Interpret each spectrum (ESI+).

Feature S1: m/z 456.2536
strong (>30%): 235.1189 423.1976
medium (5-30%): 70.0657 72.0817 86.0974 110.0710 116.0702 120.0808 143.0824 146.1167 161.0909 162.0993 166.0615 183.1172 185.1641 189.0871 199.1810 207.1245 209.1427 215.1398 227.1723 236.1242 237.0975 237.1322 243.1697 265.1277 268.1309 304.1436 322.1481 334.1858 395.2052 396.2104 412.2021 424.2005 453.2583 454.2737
Small ions: 120.0808 C8H10N+, 116.0702 C5H10NO2+, 110.0710 C5H8N3+. No formula scored well. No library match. RT = 237 s

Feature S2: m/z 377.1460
strong (>30%): 86.0964 [C5H12N+] 243.0877 [C12H11N4O2+]
medium (5-30%): 70.0660 [C4H8N+] 102.0530 110.0718 [C5H8N3+] 116.0714 [C5H10NO2+] 120.0808 [C8H10N+] 136.0763 [C8H10NO+] 141.1043 155.1197 156.1134 [C7H14N3O+] 158.0930 [C6H12N3O2+] 166.0862 [C9H12NO2+] 172.0878 175.1192 [C6H15N4O2+] 181.0611 [C8H9N2O3+] 183.1108 198.0646 199.0715 [C8H11N2O4+] 199.1828 200.0804 200.1397 209.0529 215.1390 226.0836 [C11H14O5+•] 243.1333 244.0922 271.1761 281.1623 294.1461 357.1778 377.1458 [C17H21N4O6+ precursor]
weak (<5%): 129.1033 157.0616 [C6H9N2O3+] 186.1252 368.1903
[M+H]+ of C17H20N4O6; probably Riboflavin, Cc1cc2nc3c(=O)[nH]c(=O)nc-3n(CC(O)C(O)C(O)CO)c2cc1C or a near isomer. Class: Pteridines and derivatives. Estimated probability 0.79. RT = 183 s.
Chance of each structure for C17H20N4O6 [M+H]+: 43% Riboflavin, Cc1cc2nc3c(=O)[nH]c(=O)nc-3n(CC(O)C(O)C(O)CO)c2cc1C | 9% Cc1cc2nc(-c3nnco3)c(=O)n(CC(O)C(O)C(O)CO)c2cc1C | 7% Cc1cc2nc3[nH]c(=O)n(CC(O)C(O)C(O)CO)c(=O)c3nc2cc1C | 5% Cc1cccc2c1nc1c(=O)n(C)c(=O)nc-1n2CC(O)C(O)C(O)CO | 4% Cc1cc2nc3c(=O)[nH]c(=O)[nH]c3nc2cc1CCC(O)C(O)C(O)CO | 32% none of these

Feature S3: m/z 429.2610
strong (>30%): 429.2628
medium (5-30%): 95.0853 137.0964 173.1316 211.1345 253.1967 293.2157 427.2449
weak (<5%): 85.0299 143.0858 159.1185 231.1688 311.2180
Tentative composition C24H38NaO5+. RT = 301 s

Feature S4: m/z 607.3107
strong (>30%): 180.1024 [C10H14NO2+] 301.1546 [C17H21N2O3+] 303.1717 [C20H21N3+•] 305.1487 [C16H21N2O4+]
medium (5-30%): 124.0743 138.0889 166.0859 [C9H12NO2+] 181.1057 218.0428 245.1278 [C14H17N2O2+] 287.1367 [C13H21NO6+•] 299.1436 [C22H19O+] 302.1566 306.1501 345.1439 [C18H21N2O5+] 346.1495 347.1590 [C18H23N2O5+] 359.1584 411.1914 [C23H27N2O5+] 470.2362 482.2331 [C31H32NO4+] 511.2063
weak (<5%): 304.1677 464.2159 466.2377 [C31H32NO3+] 601.1860
Tentative composition C33H43N4O7+. Estimated probability 0.82. RT = 295 s

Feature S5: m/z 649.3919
strong (>30%): 233.1660 261.1604 [C15H21N2O2+] 279.1330 [C14H19N2O4+]
medium (5-30%): 70.0657 [C4H8N+] 86.0963 [C5H12N+] 120.0826 159.0871 [C5H11N4O2+] 169.1351 173.1266 180.1023 [C10H14NO2+] 182.0845 197.1283 [C10H17N2O2+] 201.1215 234.1663 262.1635 280.1366 290.1716 [C12H24N3O5+] 318.1429 318.1768 [C12H24N5O5+] 337.1196 [C20H13N6+] 369.2039 [C19H25N6O2+] 518.3044
weak (<5%): 84.0857 143.1169 155.0823 [C7H11N2O2+] 173.0923 [C7H13N2O3+] 181.0484 183.1491 [C10H19N2O+] 226.1588 [C16H20N+] 229.1537 [C11H21N2O3+] 247.1411 375.2023 647.1968 647.3781 649.3923 [C32H53N6O8+ precursor]
C32H53N6O8+; most likely C32H52N6O8 as [M+H]+. No structure assigned. This scan alone may not settle the call. Estimated probability 0.91. RT = 237 s

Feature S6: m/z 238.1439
strong (>30%): 136.1117 [C9H14N+] 178.1225 [C11H16NO+]
medium (5-30%): 109.0655 [C7H9O+] 137.0991 148.0757 [C9H10NO+] 149.0818 179.1246 238.1434 [C13H20NO3+ precursor]
weak (<5%): 91.0538 [C7H7+] 94.0662 108.0820 119.0863 [C9H11+] 121.0891 135.1064 136.0802 150.1302 162.0928
C13H20NO3+; most likely C13H19NO3 as [M+H]+. No structure assigned. Estimated probability 0.88. RT = 302 s

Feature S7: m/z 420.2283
strong (>30%): 295.1441 [C18H19N2O2+]
medium (5-30%): 130.0659 [C9H8N+] 166.0867 [C9H12NO2+] 180.1001 280.1202 296.1480
weak (<5%): 125.0948 143.0886 167.0874 178.0889 279.2289 353.2491
C25H30N3O3+; most likely C25H29N3O3 as [M+H]+. No structure assigned. Another ion of the same compound would help confirm this. Estimated probability 0.71. RT = 311 s

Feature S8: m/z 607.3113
strong (>30%): 148.0746 [C7H8N4+•] 166.0869 [C9H12NO2+]
medium (5-30%): 167.0891 180.1024 [C10H14NO2+] 273.1603 [C16H21N2O2+] 287.1361 291.1707 [C16H23N2O3+] 292.1743 303.1713 357.1446 [C19H21N2O5+] 482.2260 483.2308 607.3104 [C33H43N4O7+ precursor]
weak (<5%): 124.0747 149.0807 166.0441 181.1077 187.1052 257.1302 275.1398 279.1208 289.1499 299.1385 [C17H19N2O3+] 301.1613 303.1351 305.1479 340.1418 345.1375 347.1574 358.1499 361.1713
C33H43N4O7+; most likely C33H42N4O7 as [M+H]+. No structure assigned. Class: Tetrapyrroles and derivatives. Estimated probability 0.71. RT = 292 s

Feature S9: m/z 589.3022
strong (>30%): 464.2184 [C26H30N3O5+] 465.2258 [C28H33O6+] 466.2283
medium (5-30%): 333.1832 343.1672 [C22H21N3O+•] 346.1933 [C24H26O2+•] 348.2051 [C19H28N2O4+•] 349.2084 392.1948 [C20H28N2O6+•] 393.2021 [C20H29N2O6+] 405.2065 [C26H29O4+] 406.2147 421.2372 422.2384 447.2145 467.2274 589.3019 [C33H41N4O6+ precursor]
weak (<5%): 175.1139 195.1413 211.1189 299.1378 301.1555 [C17H21N2O3+] 344.1607 347.1986 362.2171 376.2376 407.2160 420.2287 443.2456 448.2191 463.2270 466.1609 481.2485 558.0178 572.2776 586.3215
C33H41N4O6+; most likely C33H40N4O6 as [M+H]+. No structure assigned. Class: Tetrapyrroles and derivatives. Estimated probability 0.86. RT = 284 s.
Chance of each structure for C33H40N4O6 [M+H]+: 13% CC=C1C(=CC2=NC(=Cc3[nH]c(CC4NC(=O)C(CC)=C4C)c(C)c3CCC(=O)O)C(CCC(=O)O)=C2C)NC(=O)C1C (in silico) | 87% none of these

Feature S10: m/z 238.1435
strong (>30%): 136.1121 [C9H14N+] 178.1226 [C11H16NO+]
medium (5-30%): 108.0791 109.0659 119.0842 137.0956 [C9H13O+] 148.0750 [C9H10NO+] 149.0817 179.1266 238.1438 [C13H20NO3+ precursor]
weak (<5%): 150.1268 [C10H16N+]
C13H20NO3+; most likely C13H19NO3 as [M+H]+. No structure assigned. Estimated probability 0.86. RT = 304 s

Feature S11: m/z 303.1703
strong (>30%): 243.1490 [C15H19N2O+]
medium (5-30%): 120.0804 [C8H10N+] 124.0759 [C7H10NO+] 148.0764 [C9H10NO+] 166.0860 [C9H12NO2+] 199.0870 [C12H11N2O+] 214.1079 215.1175 [C13H15N2O+] 215.1526 226.1238 227.1193 228.1259 229.1362 230.1427 231.1472 244.1506 287.1381 [C16H19N2O3+] 288.1449 303.1700 [C17H23N2O3+ precursor]
weak (<5%): 93.0701 106.0653 109.1036 123.0801 157.1009 185.1174 187.1263 201.1005 202.1245 213.1023 216.1209 245.1388 246.1350 259.0982 260.1257 273.1235 274.1267
C17H23N2O3+; most likely C17H22N2O3 as [M+H]+. No structure assigned. This scan alone may not settle the call. Estimated probability 0.88. RT = 296 s

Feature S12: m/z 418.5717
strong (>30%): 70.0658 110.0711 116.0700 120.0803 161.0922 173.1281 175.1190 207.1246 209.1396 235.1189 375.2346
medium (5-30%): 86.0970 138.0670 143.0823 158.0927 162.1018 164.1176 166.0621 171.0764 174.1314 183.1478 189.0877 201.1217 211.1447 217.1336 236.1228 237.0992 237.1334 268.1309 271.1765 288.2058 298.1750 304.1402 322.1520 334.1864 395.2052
Small ions: 173.1281 C8H17N2O2+, 171.0764 C7H11N2O3+, 164.1176 C9H14N3+, 161.0922 C6H13N2O3+, 158.0927 C6H12N3O2+, 120.0803 C8H10N+, 116.0700 C5H10NO2+, 110.0711 C5H8N3+, 86.0970 C5H12N+. No formula scored well. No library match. RT = 216 s

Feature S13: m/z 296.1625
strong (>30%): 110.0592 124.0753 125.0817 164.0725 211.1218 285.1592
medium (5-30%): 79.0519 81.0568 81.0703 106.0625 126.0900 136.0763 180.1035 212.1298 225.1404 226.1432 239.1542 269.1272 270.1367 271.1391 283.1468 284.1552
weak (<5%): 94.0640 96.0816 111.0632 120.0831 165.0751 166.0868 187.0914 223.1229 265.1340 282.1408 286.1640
Small ions: 125.0817 C5H9N4+, 124.0753 C7H10NO+, 81.0703 C6H9+. No formula scored well. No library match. RT = 253 s

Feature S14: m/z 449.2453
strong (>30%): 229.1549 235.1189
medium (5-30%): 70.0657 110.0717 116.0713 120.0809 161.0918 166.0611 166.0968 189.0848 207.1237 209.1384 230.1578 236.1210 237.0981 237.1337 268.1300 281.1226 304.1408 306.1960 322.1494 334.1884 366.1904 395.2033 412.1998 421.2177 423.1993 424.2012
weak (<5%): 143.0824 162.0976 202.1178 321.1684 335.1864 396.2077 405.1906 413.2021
Likely magnesium adduct ion: MgC17H37N4O8+. Estimated probability 0.81. RT = 219 s

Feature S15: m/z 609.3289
strong (>30%): 180.1014 [C10H14NO2+] 303.1707 [C17H23N2O3+]
medium (5-30%): 124.0761 [C7H10NO+] 181.1050 182.0818 [C9H12NO3+] 304.1729 484.2431 [C26H34N3O6+] 525.1814 554.2466
weak (<5%): 164.0669 166.0841 182.1156 287.1411 301.1561 347.1612 353.2526 427.2176 445.2251 485.2619 527.2010 555.2495
C33H45N4O7+; most likely C33H44N4O7 as [M+H]+. No structure assigned. Estimated probability 0.85. RT = 275 s.
Chance of each structure for C33H44N4O7 [M+H]+: 30% CCC1=C(C)C(Cc2[nH]c(Cc3[nH]c(CC4NC(=O)C(C)=C4CCO)c(C)c3CCC(=O)O)c(CCC(=O)O)c2C)NC1=O | 4% CC=C1C(=O)NC(Cc2[nH]c(Cc3[nH]c(=CC4NC(=O)C(C)C4CC)c(=CO)c3CCC(=O)O)c(CCC(=O)O)c2C)C1C | 4% CCC1C(=O)NC(Cc2[nH]c(Cc3[nH]c(C=C4NC(=O)C(C)C4CC)c(C)c3CCC(=O)O)c(CCC(=O)O)c2C)C1=CO | 62% none of these

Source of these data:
Sample origin: Acinonyx jubatus
Instrument: maXis
Method: C18 positive ESI maXis
Material: feces
Health: healthy
Time: DAY 46
Project: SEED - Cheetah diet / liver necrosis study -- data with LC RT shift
